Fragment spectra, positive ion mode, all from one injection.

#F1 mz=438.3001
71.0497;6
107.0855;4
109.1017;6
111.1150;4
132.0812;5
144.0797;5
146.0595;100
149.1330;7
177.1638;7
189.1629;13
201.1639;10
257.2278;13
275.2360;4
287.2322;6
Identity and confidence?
C28H40NO3+; most likely C28H39NO3 as [M+H]+. No structure assigned. (p = 0.84). Retention 817 s.
Fragment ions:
  m/z 71.0497 C4H7O+
  m/z 107.0855 C8H11+
  m/z 109.1017 C8H13+
  m/z 132.0812 C9H10N+
  m/z 144.0797 C10H10N+
  m/z 146.0595 C9H8NO+
  m/z 149.1330 C11H17+
  m/z 177.1638 C13H21+
  m/z 189.1629 C14H21+
  m/z 201.1639 C15H21+
  m/z 275.2360 C19H31O+

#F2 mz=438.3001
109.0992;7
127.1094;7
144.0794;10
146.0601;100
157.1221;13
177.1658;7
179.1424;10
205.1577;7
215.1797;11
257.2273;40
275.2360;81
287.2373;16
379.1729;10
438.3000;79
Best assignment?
C28H40NO3+; most likely C28H39NO3 as [M+H]+. No structure assigned. (p = 0.83). Retention 818 s.
Fragment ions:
  m/z 146.0601 C9H8NO+
  m/z 157.1221 C9H17O2+
  m/z 179.1424 C12H19O+
  m/z 205.1577 C14H21O+
  m/z 215.1797 C16H23+
  m/z 275.2360 C19H31O+
  m/z 287.2373 C20H31O+
  m/z 438.3000 C28H40NO3+ (precursor)

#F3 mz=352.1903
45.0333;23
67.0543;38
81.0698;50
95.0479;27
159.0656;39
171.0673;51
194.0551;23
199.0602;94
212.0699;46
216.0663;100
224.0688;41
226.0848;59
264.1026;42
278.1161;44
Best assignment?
Best ion formula, uncertain: C22H26NO3+. Retention 819 s.

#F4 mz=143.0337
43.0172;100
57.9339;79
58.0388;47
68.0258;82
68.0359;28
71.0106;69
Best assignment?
Best ion formula, uncertain: C6H7O4+. Much of the strong signal is not assigned to this ion. Retention 820 s.

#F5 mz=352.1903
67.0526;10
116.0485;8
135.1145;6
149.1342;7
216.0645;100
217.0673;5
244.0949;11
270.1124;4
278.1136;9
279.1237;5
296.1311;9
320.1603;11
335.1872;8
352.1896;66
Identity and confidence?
Composition C22H26NO3+; not identified further. This scan alone may not settle the call. (p = 0.90). Retention 821 s.
Fragment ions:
  m/z 116.0485 C8H6N+
  m/z 216.0645 C12H10NO3+
  m/z 352.1896 C22H26NO3+ (precursor)

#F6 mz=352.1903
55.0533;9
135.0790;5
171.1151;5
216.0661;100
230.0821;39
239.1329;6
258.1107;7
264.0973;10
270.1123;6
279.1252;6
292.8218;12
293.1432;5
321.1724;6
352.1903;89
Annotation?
Composition C22H26NO3+; not identified further. This scan alone may not settle the call. (p = 0.90). Retention 822 s.
Fragment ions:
  m/z 55.0533 C4H7+
  m/z 216.0661 C12H10NO3+
  m/z 258.1107 C15H16NO3+ (C7H10 lost)
  m/z 270.1123 C16H16NO3+ (C6H10 lost)
  m/z 352.1903 C22H26NO3+ (precursor)

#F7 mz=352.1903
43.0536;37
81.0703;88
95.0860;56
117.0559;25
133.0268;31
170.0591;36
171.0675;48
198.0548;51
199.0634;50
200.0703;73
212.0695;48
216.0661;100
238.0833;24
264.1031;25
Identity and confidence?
Best ion formula, uncertain: C22H26NO3+. (p = 0.55). Retention 822 s.
Fragment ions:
  m/z 43.0536 C3H7+
  m/z 81.0703 C6H9+
  m/z 95.0860 C7H11+
  m/z 170.0591 C11H8NO+
  m/z 171.0675 C11H9NO+•
  m/z 198.0548 C12H8NO2+
  m/z 200.0703 C12H10NO2+
  m/z 212.0695 C13H10NO2+
  m/z 216.0661 C12H10NO3+

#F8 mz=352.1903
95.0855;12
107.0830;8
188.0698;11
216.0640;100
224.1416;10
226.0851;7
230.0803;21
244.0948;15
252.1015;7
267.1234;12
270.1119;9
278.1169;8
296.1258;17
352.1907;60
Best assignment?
Composition C22H26NO3+; not identified further. Retention 824 s.

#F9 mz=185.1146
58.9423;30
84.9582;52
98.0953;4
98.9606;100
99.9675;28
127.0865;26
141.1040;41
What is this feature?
Likely inorganic or metal-containing ion. (p = 0.80). Retention 825 s.

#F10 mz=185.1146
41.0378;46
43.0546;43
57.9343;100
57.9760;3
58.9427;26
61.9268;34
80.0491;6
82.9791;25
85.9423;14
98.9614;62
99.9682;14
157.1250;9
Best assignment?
Likely inorganic or metal-containing ion. This scan alone may not settle the call. (p = 0.78). Retention 825 s.

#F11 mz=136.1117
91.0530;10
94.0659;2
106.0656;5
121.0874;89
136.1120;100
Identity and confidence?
Composition C9H14N+; not identified further. This scan alone may not settle the call. Retention 829 s.

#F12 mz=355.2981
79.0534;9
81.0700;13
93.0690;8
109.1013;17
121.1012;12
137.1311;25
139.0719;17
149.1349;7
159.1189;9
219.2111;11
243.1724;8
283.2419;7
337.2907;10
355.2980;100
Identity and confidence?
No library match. No confident formula. By mass alone: 121.1012 C9H13+, 109.1013 C8H13+, 93.0690 C7H9+, 81.0700 C6H9+, 79.0534 C6H7+. Retention 829 s.

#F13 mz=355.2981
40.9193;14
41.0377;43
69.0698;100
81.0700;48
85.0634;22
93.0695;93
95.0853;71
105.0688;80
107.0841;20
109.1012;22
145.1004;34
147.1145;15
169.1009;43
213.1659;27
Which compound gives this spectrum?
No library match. No confident formula. By mass alone: 169.1009 C13H13+, 145.1004 C11H13+, 109.1012 C8H13+, 95.0853 C7H11+, 93.0695 C7H9+, 81.0700 C6H9+, 69.0698 C5H9+. Retention 829 s.

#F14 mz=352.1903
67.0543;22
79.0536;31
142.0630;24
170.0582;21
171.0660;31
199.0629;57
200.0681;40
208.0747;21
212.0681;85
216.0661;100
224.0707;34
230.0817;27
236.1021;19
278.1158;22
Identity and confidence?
Best ion formula, uncertain: C22H26NO3+. (p = 0.81). Retention 830 s.
Fragment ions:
  m/z 67.0543 C5H7+
  m/z 79.0536 C6H7+
  m/z 199.0629 C12H9NO2+•
  m/z 208.0747 C14H10NO+
  m/z 216.0661 C12H10NO3+
  m/z 224.0707 C14H10NO2+
  m/z 230.0817 C13H12NO3+
  m/z 278.1158 C18H16NO2+ (C4H10O lost)

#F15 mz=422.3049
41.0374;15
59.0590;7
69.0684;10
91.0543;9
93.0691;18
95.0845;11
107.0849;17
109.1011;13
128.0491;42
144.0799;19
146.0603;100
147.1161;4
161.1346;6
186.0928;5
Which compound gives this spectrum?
Best ion formula, uncertain: C28H40NO2+. (p = 0.88). Retention 831 s.
Fragment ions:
  m/z 91.0543 C7H7+
  m/z 93.0691 C7H9+
  m/z 95.0845 C7H11+
  m/z 107.0849 C8H11+
  m/z 109.1011 C8H13+
  m/z 128.0491 C9H6N+
  m/z 144.0799 C10H10N+
  m/z 146.0603 C9H8NO+
  m/z 147.1161 C11H15+

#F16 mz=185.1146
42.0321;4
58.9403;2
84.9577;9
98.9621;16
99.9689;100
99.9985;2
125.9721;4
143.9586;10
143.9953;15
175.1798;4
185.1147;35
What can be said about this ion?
Likely inorganic or metal-containing ion. (p = 0.80). Retention 833 s.

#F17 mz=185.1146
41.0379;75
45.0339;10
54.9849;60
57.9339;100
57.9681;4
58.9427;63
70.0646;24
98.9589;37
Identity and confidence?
Likely inorganic or metal-containing ion. This scan alone may not settle the call. (p = 0.78). Retention 833 s.

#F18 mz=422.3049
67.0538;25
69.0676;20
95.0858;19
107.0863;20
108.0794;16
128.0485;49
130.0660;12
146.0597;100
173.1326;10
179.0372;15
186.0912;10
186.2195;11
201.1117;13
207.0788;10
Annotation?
Best ion formula, uncertain: C28H40NO2+. (p = 0.80). Retention 834 s.
Fragment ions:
  m/z 67.0538 C5H7+
  m/z 95.0858 C7H11+
  m/z 107.0863 C8H11+
  m/z 128.0485 C9H6N+
  m/z 146.0597 C9H8NO+
  m/z 173.1326 C13H17+
  m/z 186.0912 C12H12NO+

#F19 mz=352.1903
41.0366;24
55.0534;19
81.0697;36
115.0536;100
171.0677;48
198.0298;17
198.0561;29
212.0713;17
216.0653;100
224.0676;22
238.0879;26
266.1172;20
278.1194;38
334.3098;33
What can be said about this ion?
Best ion formula, uncertain: C22H26NO3+. (p = 0.80). Retention 835 s.
Fragment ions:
  m/z 55.0534 C4H7+
  m/z 81.0697 C6H9+
  m/z 115.0536 C9H7+
  m/z 171.0677 C11H9NO+•
  m/z 216.0653 C12H10NO3+
  m/z 266.1172 C17H16NO2+ (C5H10O lost)

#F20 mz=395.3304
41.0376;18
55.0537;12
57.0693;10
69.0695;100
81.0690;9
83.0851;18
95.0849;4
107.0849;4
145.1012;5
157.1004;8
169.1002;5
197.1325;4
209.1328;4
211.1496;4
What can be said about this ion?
C28H43O+; most likely C28H42O as [M+H]+. No structure assigned. (p = 0.80). Retention 839 s.
Fragment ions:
  m/z 41.0376 C3H5+
  m/z 55.0537 C4H7+
  m/z 57.0693 C4H9+
  m/z 69.0695 C5H9+
  m/z 81.0690 C6H9+
  m/z 83.0851 C6H11+
  m/z 95.0849 C7H11+
  m/z 107.0849 C8H11+
  m/z 145.1012 C11H13+
  m/z 157.1004 C12H13+
  m/z 169.1002 C13H13+
  m/z 209.1328 C16H17+
Possible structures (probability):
  CC(C)C(C)C=CC(C)C1CC=C2C3=C(CCC21C)C1(C)CCC(O)CC1=CC3 as [M+H]+, p=30%
  Cc1c2c(cc3c1CCC1(C)C3CCC1C(C)C=CC(C)C(C)C)CC(O)CC2 as [M+H]+, p=8%
  Cerevisterol, CC(C)C(C)C=CC(C)C1CCC2C3=CC(O)C4(O)CC(O)CCC4(C)C3CCC21C as [M+H-2H2O]+, p=5%
  not listed, p=57%

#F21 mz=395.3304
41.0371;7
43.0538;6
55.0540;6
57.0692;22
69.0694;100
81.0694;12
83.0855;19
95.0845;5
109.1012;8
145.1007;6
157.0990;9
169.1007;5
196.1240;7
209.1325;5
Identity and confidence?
C28H43O+; most likely C28H42O as [M+H]+. No structure assigned. (p = 0.79). Retention 841 s.
Fragment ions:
  m/z 43.0538 C3H7+
  m/z 55.0540 C4H7+
  m/z 57.0692 C4H9+
  m/z 69.0694 C5H9+
  m/z 81.0694 C6H9+
  m/z 83.0855 C6H11+
  m/z 95.0845 C7H11+
  m/z 109.1012 C8H13+
  m/z 145.1007 C11H13+
  m/z 169.1007 C13H13+
  m/z 209.1325 C16H17+
Possible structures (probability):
  CC(C)C(C)C=CC(C)C1CC=C2C3=C(CCC21C)C1(C)CCC(O)CC1=CC3 as [M+H]+, p=30%
  Cc1c2c(cc3c1CCC1(C)C3CCC1C(C)C=CC(C)C(C)C)CC(O)CC2 as [M+H]+, p=8%
  Cerevisterol, CC(C)C(C)C=CC(C)C1CCC2C3=CC(O)C4(O)CC(O)CCC4(C)C3CCC21C as [M+H-2H2O]+, p=5%
  not listed, p=57%

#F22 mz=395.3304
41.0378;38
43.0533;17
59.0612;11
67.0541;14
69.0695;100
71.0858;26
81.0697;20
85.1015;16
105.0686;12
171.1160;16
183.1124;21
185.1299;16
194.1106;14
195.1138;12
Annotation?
Best ion formula, uncertain: C28H43O+. (p = 0.57). Retention 844 s.
Fragment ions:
  m/z 41.0378 C3H5+
  m/z 43.0533 C3H7+
  m/z 67.0541 C5H7+
  m/z 69.0695 C5H9+
  m/z 71.0858 C5H11+
  m/z 81.0697 C6H9+
  m/z 85.1015 C6H13+
  m/z 171.1160 C13H15+

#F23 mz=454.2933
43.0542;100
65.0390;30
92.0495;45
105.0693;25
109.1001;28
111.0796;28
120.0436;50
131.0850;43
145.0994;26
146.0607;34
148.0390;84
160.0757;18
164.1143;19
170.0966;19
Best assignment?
Best ion formula, uncertain: C28H40NO4+. This scan alone may not settle the call. (p = 0.80). Retention 845 s.
Fragment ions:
  m/z 43.0542 C3H7+
  m/z 65.0390 C5H5+
  m/z 92.0495 C6H6N+
  m/z 105.0693 C8H9+
  m/z 109.1001 C8H13+
  m/z 111.0796 C7H11O+
  m/z 120.0436 C7H6NO+
  m/z 131.0850 C10H11+
  m/z 146.0607 C9H8NO+
  m/z 148.0390 C8H6NO2+
  m/z 160.0757 C10H10NO+
  m/z 170.0966 C12H12N+

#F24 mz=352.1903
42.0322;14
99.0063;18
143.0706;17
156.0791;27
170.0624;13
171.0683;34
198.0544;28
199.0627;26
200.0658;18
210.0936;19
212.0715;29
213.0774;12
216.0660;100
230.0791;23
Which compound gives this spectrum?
Best ion formula, uncertain: C22H26NO3+. (p = 0.81). Retention 846 s.
Fragment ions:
  m/z 143.0706 C7H11O3+
  m/z 171.0683 C11H9NO+•
  m/z 198.0544 C12H8NO2+
  m/z 199.0627 C12H9NO2+•
  m/z 216.0660 C12H10NO3+

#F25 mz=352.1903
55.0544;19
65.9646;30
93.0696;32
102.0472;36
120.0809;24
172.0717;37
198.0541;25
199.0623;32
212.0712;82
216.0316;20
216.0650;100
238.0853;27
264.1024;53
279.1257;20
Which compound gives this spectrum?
Best ion formula, uncertain: C22H26NO3+. (p = 0.63). Retention 848 s.
Fragment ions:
  m/z 55.0544 C4H7+
  m/z 93.0696 C7H9+
  m/z 102.0472 C8H6+•
  m/z 120.0809 C8H10N+
  m/z 198.0541 C12H8NO2+
  m/z 199.0623 C12H9NO2+•
  m/z 212.0712 C13H10NO2+
  m/z 216.0650 C12H10NO3+
  m/z 238.0853 C15H12NO2+
  m/z 264.1024 C17H14NO2+ (C5H12O lost)
  m/z 279.1257 C18H17NO2+•

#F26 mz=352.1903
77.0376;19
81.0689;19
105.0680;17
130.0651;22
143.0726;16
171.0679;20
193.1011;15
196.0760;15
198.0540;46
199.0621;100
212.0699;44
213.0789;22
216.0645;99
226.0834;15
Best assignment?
Best ion formula, uncertain: C22H26NO3+. (p = 0.81). Retention 850 s.
Fragment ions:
  m/z 77.0376 C6H5+
  m/z 81.0689 C6H9+
  m/z 130.0651 C9H8N+
  m/z 143.0726 C10H9N+•
  m/z 171.0679 C11H9NO+•
  m/z 193.1011 C15H13+
  m/z 196.0760 C13H10NO+
  m/z 198.0540 C12H8NO2+
  m/z 199.0621 C12H9NO2+•
  m/z 212.0699 C13H10NO2+
  m/z 213.0789 C13H11NO2+•
  m/z 216.0645 C12H10NO3+

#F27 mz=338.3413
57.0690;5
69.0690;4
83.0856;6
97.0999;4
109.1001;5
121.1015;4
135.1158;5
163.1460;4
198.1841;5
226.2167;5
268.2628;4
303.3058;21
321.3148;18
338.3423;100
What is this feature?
Composition C22H44NO+; not identified further. Class: Fatty Acyls. (p = 1.00). Retention 850 s.
Fragment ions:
  m/z 57.0690 C4H9+
  m/z 69.0690 C5H9+
  m/z 83.0856 C6H11+
  m/z 109.1001 C8H13+
  m/z 121.1015 C9H13+
  m/z 135.1158 C10H15+
  m/z 198.1841 C12H24NO+
  m/z 226.2167 C14H28NO+
  m/z 268.2628 C17H34NO+ (C5H10 lost)
  m/z 321.3148 C22H41O+ (NH3 lost)
  m/z 338.3423 C22H44NO+ (precursor)

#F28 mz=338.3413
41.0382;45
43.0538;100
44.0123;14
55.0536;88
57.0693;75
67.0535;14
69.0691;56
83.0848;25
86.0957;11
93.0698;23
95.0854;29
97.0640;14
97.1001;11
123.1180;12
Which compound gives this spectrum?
C22H44NO+; most likely C22H43NO as [M+H]+. No structure assigned. Class: Fatty Acyls. (p = 0.92). Retention 850 s.
Fragment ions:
  m/z 41.0382 C3H5+
  m/z 43.0538 C3H7+
  m/z 44.0123 CH2NO+
  m/z 55.0536 C4H7+
  m/z 57.0693 C4H9+
  m/z 67.0535 C5H7+
  m/z 69.0691 C5H9+
  m/z 83.0848 C6H11+
  m/z 86.0957 C5H12N+
  m/z 93.0698 C7H9+
  m/z 95.0854 C7H11+
  m/z 97.0640 C6H9O+
  m/z 97.1001 C7H13+

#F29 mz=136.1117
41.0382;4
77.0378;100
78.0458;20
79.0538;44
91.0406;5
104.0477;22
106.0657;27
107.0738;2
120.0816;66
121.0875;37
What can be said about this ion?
Composition C9H14N+; not identified further. This scan alone may not settle the call. (p = 0.98). Retention 850 s.
Fragment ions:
  m/z 41.0382 C3H5+ (C6H9N lost)
  m/z 77.0378 C6H5+ (C3H9N lost)
  m/z 78.0458 C6H6+•
  m/z 79.0538 C6H7+ (C3H7N lost)
  m/z 106.0657 C7H8N+ (C2H6 lost)
  m/z 121.0875 C8H11N+•

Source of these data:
Species: Aspergillus section Flavi
Acquired on: Agilent Quadrupole Time-of-Flight LC/MS
Run details: time: 7 days; material: agar culture plugs; medium: Czapek yeast agar (CYA); extract: isopropanol:ethyl acetate (1:3) with 1% formic acid
Project: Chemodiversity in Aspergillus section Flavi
